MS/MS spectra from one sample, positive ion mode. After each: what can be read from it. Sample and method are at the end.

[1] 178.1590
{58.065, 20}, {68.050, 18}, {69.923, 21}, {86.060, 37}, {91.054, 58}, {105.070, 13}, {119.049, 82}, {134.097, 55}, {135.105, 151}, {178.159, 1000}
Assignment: C12H20N+; most likely C12H19N as [M+H]+. No structure assigned.
Fragment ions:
- m/z 58.065 C3H8N+
- m/z 68.050 C4H6N+
- m/z 91.054 C7H7+
- m/z 105.070 C8H9+
- m/z 134.097 C9H12N+
- m/z 135.105 C9H13N+•
- m/z 178.159 precursor

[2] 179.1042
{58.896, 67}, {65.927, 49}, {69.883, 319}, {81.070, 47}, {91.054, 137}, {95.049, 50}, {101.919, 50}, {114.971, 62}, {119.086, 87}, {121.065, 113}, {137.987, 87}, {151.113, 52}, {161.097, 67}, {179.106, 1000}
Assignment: Fragments with one fitting formula: 121.065 C8H9O+, 81.070 C6H9+.

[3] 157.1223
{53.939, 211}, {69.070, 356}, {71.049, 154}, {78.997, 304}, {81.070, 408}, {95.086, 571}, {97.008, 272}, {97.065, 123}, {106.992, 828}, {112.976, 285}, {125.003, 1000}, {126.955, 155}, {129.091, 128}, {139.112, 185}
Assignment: C9H17O2+; most likely C9H16O2 as [M+H]+. No structure assigned. Some main peaks are unassigned, so the spectrum may be mixed.

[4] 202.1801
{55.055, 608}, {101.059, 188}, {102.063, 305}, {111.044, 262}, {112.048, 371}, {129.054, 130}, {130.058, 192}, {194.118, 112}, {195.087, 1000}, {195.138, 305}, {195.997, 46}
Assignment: Best ion formula, uncertain: C11H24NO2+. Some main peaks are unassigned, so the spectrum may be mixed.

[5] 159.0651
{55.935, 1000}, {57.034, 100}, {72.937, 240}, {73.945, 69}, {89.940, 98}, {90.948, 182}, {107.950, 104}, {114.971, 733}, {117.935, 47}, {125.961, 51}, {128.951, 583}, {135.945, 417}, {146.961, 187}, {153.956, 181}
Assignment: Likely inorganic or metal-containing ion.

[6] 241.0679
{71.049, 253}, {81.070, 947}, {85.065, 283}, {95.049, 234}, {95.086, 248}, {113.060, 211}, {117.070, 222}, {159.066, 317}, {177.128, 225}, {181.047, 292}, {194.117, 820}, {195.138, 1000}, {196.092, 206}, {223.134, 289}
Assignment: Best ion formula, uncertain: C9H14NaO6+.
Fragment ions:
- m/z 71.049 C4H7O+
- m/z 81.070 C6H9+
- m/z 85.065 C5H9O+
- m/z 95.049 C6H7O+
- m/z 95.086 C7H11+
- m/z 113.060 C6H9O2+
- m/z 159.066 C7H11O4+
- m/z 181.047 C7H10NaO4+

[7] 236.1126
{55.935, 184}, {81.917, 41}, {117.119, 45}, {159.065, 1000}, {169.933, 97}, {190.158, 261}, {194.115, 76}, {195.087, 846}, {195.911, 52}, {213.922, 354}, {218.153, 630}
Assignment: Best ion formula, uncertain: C9H18NO6+.
Fragment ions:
- m/z 159.065 C7H11O4+
- m/z 195.087 C7H15O6+

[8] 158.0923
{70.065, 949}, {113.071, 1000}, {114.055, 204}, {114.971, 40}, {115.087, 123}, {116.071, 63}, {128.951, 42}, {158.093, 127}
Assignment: Likely Citrulline, NC(=O)NCCCC(N)C(=O)O (C6H13N3O3, [M+H-H2O]+).
Fragment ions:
- m/z 70.065 C4H8N+
- m/z 113.071 C5H9N2O+
- m/z 114.055 C5H8NO2+
- m/z 115.087 C5H11N2O+
- m/z 116.071 C5H10NO2+
- m/z 158.093 precursor
Candidates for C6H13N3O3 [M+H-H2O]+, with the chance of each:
- Citrulline, NC(=O)NCCCC(N)C(=O)O, p=0.86
- other, p=0.14

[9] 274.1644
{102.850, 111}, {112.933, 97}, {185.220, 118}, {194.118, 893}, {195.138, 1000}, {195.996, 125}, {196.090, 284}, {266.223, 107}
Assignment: Tentative formulas, best first: C13H24NO5+ (47% of fragment height).

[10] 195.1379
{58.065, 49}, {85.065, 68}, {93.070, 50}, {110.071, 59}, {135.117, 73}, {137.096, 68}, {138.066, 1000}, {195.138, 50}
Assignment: Best ion formula, uncertain: C12H19O2+. The call may need more than this one scan.

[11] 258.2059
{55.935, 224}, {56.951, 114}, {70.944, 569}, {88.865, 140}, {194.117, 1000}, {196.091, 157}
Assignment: Best ion formula, uncertain: C14H28NO3+. Some main peaks are unassigned, so the spectrum may be mixed.

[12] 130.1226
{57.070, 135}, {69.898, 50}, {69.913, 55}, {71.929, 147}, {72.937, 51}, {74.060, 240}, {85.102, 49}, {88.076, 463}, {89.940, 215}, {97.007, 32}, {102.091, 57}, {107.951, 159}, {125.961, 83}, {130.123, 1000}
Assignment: Tentatively Heptanamide, CCCCCCC(N)=O (C7H15NO, [M+H]+).
Fragment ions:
- m/z 57.070 C4H9+
- m/z 74.060 C3H8NO+
- m/z 85.102 C6H13+
- m/z 88.076 C4H10NO+
- m/z 102.091 C5H12NO+
- m/z 130.123 precursor
Candidates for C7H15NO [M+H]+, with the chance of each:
- Heptanamide, CCCCCCC(N)=O, p=0.54
- other, p=0.46

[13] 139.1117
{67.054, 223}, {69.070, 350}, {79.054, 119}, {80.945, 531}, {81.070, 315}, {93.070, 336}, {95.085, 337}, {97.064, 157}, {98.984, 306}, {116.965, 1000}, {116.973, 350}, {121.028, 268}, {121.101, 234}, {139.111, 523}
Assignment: The ion is C9H15O+.

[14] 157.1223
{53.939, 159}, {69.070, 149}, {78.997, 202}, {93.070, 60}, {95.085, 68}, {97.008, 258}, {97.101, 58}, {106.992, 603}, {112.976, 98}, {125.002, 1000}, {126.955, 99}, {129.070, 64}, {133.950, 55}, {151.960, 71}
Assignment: C9H17O2+; most likely C9H16O2 as [M+H]+. No structure assigned. Some main peaks are unassigned, so the spectrum may be mixed.

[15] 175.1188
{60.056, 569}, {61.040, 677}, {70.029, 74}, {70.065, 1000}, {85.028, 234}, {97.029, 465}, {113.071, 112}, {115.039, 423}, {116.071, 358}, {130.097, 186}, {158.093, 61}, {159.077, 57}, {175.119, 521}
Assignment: C6H15N4O2+; most likely C6H14N4O2 as [M+H]+. No structure assigned.
Fragment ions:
- m/z 70.029 C3H4NO+
- m/z 70.065 C4H8N+
- m/z 85.028 C4H5O2+
- m/z 113.071 C5H9N2O+
- m/z 116.071 C5H10NO2+
- m/z 130.097 C5H12N3O+
- m/z 158.093 C6H12N3O2+
- m/z 175.119 precursor
Candidates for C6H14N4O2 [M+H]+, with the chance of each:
- Arginine, NC(N)=NCCCC(N)C(=O)O, p=0.44
- other, p=0.56

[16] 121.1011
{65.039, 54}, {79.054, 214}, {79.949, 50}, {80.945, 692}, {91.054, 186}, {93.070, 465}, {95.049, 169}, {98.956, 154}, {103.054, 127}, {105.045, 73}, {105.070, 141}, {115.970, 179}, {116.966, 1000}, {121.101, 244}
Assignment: Best ion formula, uncertain: C9H13+. The call may need more than this one scan. Some main peaks are unassigned, so the spectrum may be mixed.

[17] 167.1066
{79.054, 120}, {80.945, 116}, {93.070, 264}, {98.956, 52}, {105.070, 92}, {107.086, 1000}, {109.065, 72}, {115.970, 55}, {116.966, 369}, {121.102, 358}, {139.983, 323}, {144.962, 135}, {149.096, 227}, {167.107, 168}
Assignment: C10H15O2+; most likely C10H14O2 as [M+H]+. No structure assigned.
Fragment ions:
- m/z 79.054 C6H7+
- m/z 93.070 C7H9+
- m/z 105.070 C8H9+
- m/z 107.086 C8H11+
- m/z 109.065 C7H9O+
- m/z 121.102 C9H13+
- m/z 149.096 C10H13O+
- m/z 167.107 precursor

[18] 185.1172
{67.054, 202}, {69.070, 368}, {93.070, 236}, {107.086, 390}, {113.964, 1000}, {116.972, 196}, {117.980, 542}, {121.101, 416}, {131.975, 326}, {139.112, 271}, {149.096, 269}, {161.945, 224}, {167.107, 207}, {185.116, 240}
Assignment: C10H17O3+; most likely C10H16O3 as [M+H]+. No structure assigned.
Fragment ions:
- m/z 67.054 C5H7+
- m/z 69.070 C5H9+
- m/z 93.070 C7H9+
- m/z 107.086 C8H11+
- m/z 121.101 C9H13+
- m/z 139.112 C9H15O+
- m/z 149.096 C10H13O+
- m/z 167.107 C10H15O2+
- m/z 185.116 precursor

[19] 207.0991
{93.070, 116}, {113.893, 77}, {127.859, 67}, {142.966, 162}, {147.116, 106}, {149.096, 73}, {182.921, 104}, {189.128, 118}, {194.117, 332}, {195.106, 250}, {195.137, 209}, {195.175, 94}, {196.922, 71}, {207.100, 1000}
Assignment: Fragments with one fitting formula: 93.070 C7H9+.

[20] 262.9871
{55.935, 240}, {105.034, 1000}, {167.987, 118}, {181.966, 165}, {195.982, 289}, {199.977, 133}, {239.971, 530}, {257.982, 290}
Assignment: Likely inorganic or metal-containing ion.

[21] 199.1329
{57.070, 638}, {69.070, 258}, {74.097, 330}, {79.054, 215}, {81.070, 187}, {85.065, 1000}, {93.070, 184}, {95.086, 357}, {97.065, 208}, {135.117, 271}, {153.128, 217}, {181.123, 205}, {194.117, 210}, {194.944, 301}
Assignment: C11H19O3+; most likely C11H18O3 as [M+H]+. No structure assigned.
Fragment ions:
- m/z 57.070 C4H9+
- m/z 69.070 C5H9+
- m/z 79.054 C6H7+
- m/z 81.070 C6H9+
- m/z 85.065 C5H9O+
- m/z 93.070 C7H9+
- m/z 95.086 C7H11+
- m/z 97.065 C6H9O+
- m/z 135.117 C10H15+
- m/z 153.128 C10H17O+
- m/z 181.123 C11H17O2+

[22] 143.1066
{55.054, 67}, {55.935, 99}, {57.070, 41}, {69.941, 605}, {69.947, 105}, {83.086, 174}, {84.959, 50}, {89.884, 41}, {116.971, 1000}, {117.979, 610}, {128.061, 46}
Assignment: C8H15O2+; most likely C8H14O2 as [M+H]+. No structure assigned. Some main peaks are unassigned, so the spectrum may be mixed.

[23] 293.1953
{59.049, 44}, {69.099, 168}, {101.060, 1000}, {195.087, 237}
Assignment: C14H29O6+; most likely C14H28O6 as [M+H]+. No structure assigned.
Fragment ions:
- m/z 59.049 C3H7O+
- m/z 101.060 C5H9O2+
- m/z 195.087 C7H15O6+

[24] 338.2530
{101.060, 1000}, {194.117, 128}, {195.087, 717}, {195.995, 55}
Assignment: Tentative formulas, best first: C16H36NO6+ (66% of fragment height). Assuming C16H36NO6+: peaks explained: 195.087 C7H15O6+, 101.060 C5H9O2+.

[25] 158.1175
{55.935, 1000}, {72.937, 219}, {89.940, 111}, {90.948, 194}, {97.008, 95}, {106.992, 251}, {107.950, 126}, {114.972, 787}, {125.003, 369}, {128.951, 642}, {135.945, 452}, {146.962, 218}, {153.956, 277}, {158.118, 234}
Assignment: Best ion formula, uncertain: C8H16NO2+. The call may need more than this one scan. Some main peaks are unassigned, so the spectrum may be mixed.

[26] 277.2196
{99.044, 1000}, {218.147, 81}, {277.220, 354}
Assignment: Tentative formulas, best first: C15H33O2S+ (66% of fragment height).

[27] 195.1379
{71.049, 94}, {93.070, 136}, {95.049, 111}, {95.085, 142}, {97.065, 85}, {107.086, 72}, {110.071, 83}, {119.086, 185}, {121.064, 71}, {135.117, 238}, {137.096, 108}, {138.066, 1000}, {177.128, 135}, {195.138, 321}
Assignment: The ion is C12H19O2+.
Fragment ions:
- m/z 71.049 C4H7O+
- m/z 93.070 C7H9+
- m/z 95.049 C6H7O+
- m/z 95.085 C7H11+
- m/z 97.065 C6H9O+
- m/z 107.086 C8H11+
- m/z 119.086 C9H11+
- m/z 121.064 C8H9O+
- m/z 135.117 C10H15+
- m/z 137.096 C9H13O+
- m/z 177.128 C12H17O+
- m/z 195.138 precursor

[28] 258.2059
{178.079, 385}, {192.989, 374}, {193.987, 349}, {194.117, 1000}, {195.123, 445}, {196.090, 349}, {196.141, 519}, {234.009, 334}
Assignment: Best ion formula, uncertain: C14H28NO3+. Some main peaks are unassigned, so the spectrum may be mixed.

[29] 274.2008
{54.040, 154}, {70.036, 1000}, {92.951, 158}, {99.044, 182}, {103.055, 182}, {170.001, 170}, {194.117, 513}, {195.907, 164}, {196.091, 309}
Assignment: C14H28NO4+; most likely C14H27NO4 as [M+H]+. No structure assigned. Some main peaks are unassigned, so the spectrum may be mixed.
